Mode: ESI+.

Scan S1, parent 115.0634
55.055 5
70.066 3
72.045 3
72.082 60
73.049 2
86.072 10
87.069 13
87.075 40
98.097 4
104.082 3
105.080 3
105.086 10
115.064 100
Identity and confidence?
Low-mass fragments fit 70.066 C4H8N+. The spectrum may be mixed. Retention time: 5.4 min. Collision energy 35.

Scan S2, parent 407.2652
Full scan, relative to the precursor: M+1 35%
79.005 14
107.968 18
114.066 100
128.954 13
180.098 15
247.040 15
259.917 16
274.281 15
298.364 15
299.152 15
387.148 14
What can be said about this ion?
Low-mass fragments fit 114.066 C4H8N3O+. Formula candidates: C21H35N4O4+ (36% of fragment height). Retention time: 5.5 min. Collision energy 35.

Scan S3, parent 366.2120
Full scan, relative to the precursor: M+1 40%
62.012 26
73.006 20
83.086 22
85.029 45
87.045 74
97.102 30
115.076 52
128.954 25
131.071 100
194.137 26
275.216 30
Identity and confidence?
C16H32NO8+; most likely C16H28O8 as [M+NH4]+. No structure assigned. (p = 0.78). Retention time: 5.5 min. Collision energy 35.
Peak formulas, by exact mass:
  83.086 C6H11+
  85.029 C4H5O2+
  87.045 C4H7O2+
  97.102 C7H13+
  115.076 C6H11O2+
  131.071 C6H11O3+

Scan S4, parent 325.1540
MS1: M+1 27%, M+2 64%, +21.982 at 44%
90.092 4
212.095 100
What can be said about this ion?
Formula candidates: C19H21N2O3+ (52% of fragment height). Retention time: 5.5 min. Collision energy 35.

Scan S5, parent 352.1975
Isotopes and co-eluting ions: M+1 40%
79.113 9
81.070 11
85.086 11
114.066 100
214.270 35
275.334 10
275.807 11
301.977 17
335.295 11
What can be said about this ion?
Low-mass fragments fit 114.066 C4H8N3O+, 81.070 C6H9+. Retention time: 5.5 min. Collision energy 35.

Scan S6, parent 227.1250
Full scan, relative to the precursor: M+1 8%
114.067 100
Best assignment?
The ion is C8H15N6O2+. This scan alone may not settle the call. (p = 0.97). Retention time: 5.6 min. Collision energy 35.
Peak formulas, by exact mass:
  114.067 C4H8N3O+

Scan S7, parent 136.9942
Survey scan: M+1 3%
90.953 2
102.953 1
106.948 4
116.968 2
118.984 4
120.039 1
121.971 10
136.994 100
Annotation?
Reads as inorganic or metal-containing ion. (p = 0.80). Retention time: 5.7 min. Collision energy 35.

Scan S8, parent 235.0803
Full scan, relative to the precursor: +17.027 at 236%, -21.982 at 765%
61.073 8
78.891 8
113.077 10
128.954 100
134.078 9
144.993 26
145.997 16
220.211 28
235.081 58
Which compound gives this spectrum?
The ion is C7H17NNaO4S+. What was isolated is the M+1 isotope of that ion. Retention time: 5.9 min. Collision energy 35.

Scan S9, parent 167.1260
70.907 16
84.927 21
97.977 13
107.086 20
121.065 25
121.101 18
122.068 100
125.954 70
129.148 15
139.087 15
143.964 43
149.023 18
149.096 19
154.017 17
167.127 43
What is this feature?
Losses from the precursor: C2H7N to 122.068. The spectrum may be mixed. Retention time: 5.9 min. Collision energy 35.

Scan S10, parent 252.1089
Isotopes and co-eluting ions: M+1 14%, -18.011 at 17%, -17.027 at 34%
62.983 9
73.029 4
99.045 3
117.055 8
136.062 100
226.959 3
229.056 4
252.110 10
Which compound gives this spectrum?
[M+H]+ of C10H13N5O3; best candidate, uncertain: Deoxyadenosine, Nc1ncnc2c1ncn2C1CC(O)C(CO)O1. (p = 0.55). Retention time: 6.0 min. Collision energy 35.
Peak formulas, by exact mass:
  117.055 C5H9O3+
  136.062 C5H6N5+
  252.110 precursor
Structure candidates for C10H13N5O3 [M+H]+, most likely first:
  Deoxyadenosine, Nc1ncnc2c1ncn2C1CC(O)C(CO)O1: 55%
  5'-deoxyadenosine, CC1OC(n2cnc3c(N)ncnc32)C(O)C1O: 5%
  something else: 40%

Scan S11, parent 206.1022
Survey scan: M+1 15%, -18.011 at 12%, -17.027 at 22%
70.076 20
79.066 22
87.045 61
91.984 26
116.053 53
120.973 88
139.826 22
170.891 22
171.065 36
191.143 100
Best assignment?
Losses from the precursor: H2O + NH3 to 171.065. Low-mass fragments fit 87.045 C4H7O2+. Retention time: 6.0 min. Collision energy 35.

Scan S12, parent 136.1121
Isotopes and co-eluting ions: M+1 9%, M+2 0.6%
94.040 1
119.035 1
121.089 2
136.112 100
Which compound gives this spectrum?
The ion is C9H14N+. Retention time: 6.4 min. Collision energy 35.

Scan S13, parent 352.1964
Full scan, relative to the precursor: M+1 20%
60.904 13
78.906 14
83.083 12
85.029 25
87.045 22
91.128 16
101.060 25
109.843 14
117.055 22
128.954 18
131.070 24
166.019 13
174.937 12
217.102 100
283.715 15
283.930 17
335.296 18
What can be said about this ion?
Low-mass fragments fit 131.070 C6H11O3+, 117.055 C5H9O3+, 101.060 C5H9O2+, 87.045 C4H7O2+, 85.029 C4H5O2+. Retention time: 6.4 min. Collision energy 35.

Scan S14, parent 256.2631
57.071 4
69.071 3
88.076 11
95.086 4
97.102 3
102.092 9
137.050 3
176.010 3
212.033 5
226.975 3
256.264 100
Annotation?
[M+H]+ of C16H33NO; a weak lead is Palmitamide, CCCCCCCCCCCCCCCC(N)=O or something close to it. (p = 0.56) The spectrum may be mixed. Retention time: 6.4 min. Collision energy 35.
Peak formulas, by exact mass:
  57.071 C4H9+
  69.071 C5H9+
  88.076 C4H10NO+
  95.086 C7H11+
  97.102 C7H13+
  102.092 C5H12NO+
  256.264 precursor
Structure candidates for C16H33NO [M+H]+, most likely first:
  Palmitamide, CCCCCCCCCCCCCCCC(N)=O: 56%
  something else: 44%

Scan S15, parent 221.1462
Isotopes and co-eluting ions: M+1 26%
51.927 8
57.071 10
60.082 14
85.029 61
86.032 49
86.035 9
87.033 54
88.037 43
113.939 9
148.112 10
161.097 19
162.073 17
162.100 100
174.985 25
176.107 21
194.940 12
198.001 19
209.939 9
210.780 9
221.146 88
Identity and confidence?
Losses from the precursor: C3H9N to 162.073. Retention time: 6.4 min. Collision energy 35.

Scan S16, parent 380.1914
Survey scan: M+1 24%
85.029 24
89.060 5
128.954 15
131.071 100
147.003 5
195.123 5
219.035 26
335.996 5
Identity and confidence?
[M+NH4]+ of C16H26O9, probably O=C(O)CCCCC(=O)OCCOCCOC(=O)CCCCC(=O)O. Class: Carboxylic acids and derivatives. This scan alone may not settle the call. (p = 0.74). Retention time: 6.5 min. Collision energy 35.
Peak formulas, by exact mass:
  85.029 C4H5O2+
  89.060 C4H9O2+ (*CCCC(=O)O)
  131.071 C6H11O3+ (*C(=O)CCCCC(=O)O)
  195.123 C8H19O5+
Structure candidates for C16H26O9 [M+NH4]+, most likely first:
  O=C(O)CCCCC(=O)OCCOCCOC(=O)CCCCC(=O)O: 74%
  something else: 26%

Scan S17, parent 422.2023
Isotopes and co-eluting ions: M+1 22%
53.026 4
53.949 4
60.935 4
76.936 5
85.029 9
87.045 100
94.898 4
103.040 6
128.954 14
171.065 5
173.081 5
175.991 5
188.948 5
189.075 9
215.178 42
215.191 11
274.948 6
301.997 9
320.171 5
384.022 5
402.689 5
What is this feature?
Low-mass fragments fit 103.040 C4H7O3+, 87.045 C4H7O2+, 85.029 C4H5O2+. Retention time: 6.9 min. Collision energy 35.

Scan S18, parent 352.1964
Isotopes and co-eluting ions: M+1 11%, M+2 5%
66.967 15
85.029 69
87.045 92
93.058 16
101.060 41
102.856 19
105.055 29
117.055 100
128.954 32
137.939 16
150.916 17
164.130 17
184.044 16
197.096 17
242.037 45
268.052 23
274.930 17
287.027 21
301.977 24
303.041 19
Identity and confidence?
The ion is C15H30NO8+. This scan alone may not settle the call. (p = 0.94). Retention time: 7.1 min. Collision energy 35.
Peak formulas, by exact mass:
  85.029 C4H5O2+
  87.045 C4H7O2+
  101.060 C5H9O2+
  105.055 C4H9O3+
  117.055 C5H9O3+

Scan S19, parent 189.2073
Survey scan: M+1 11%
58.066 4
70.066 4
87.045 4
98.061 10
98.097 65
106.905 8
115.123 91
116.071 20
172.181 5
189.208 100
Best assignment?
[M+H]+ of C9H24N4; a weak lead is NCCCNCCCNCCCN or something close to it. Class: Organonitrogen compounds. (p = 0.51). Retention time: 7.1 min. Collision energy 35.
Peak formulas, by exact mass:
  58.066 C3H8N+
  70.066 C4H8N+
  98.097 C6H12N+
  115.123 C6H15N2+
  172.181 C9H22N3+
  189.208 precursor
Structure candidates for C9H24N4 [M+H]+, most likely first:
  NCCCNCCCNCCCN: 46%
  something else: 54%

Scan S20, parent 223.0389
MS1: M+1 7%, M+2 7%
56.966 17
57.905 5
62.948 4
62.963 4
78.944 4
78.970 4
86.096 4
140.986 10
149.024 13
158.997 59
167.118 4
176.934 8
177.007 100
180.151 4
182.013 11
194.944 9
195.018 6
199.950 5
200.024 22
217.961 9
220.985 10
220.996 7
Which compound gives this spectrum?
Reads as metal adduct ion. (p = 0.58). Retention time: 7.1 min. Collision energy 35.

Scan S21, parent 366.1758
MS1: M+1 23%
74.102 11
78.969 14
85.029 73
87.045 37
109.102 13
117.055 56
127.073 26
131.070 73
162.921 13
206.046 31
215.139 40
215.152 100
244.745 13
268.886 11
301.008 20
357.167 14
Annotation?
Formula candidates: C15H28NO9+ (51% of fragment height). Assuming C15H28NO9+: fragments: 131.070 C6H11O3+, 117.055 C5H9O3+, 109.102 C8H13+, 87.045 C4H7O2+, 85.029 C4H5O2+. Retention time: 7.3 min. Collision energy 35.

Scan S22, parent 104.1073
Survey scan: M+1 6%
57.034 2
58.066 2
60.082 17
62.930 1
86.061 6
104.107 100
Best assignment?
Likely Choline, C[N+](C)(C)CCO or a close isomer (C5H14NO, [M]+). Class: Organonitrogen compounds. (p = 0.83). Retention time: 7.3 min. Collision energy 35.
Peak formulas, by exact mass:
  57.034 C3H5O+
  58.066 C3H8N+
  60.082 C3H10N+
  104.107 precursor
Structure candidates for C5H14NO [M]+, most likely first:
  Choline, C[N+](C)(C)CCO: 44%
  something else: 56%

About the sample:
Acquired on: Q Exactive
Material: standard mix of compounds in water
Method: HILIC positive mode DDA
Run type: standard
Sample metadata: sample source: Standards; chromatography: HILIC; SeQuant ZIC- pHILIC (150 x 2.1mm,5um)
Data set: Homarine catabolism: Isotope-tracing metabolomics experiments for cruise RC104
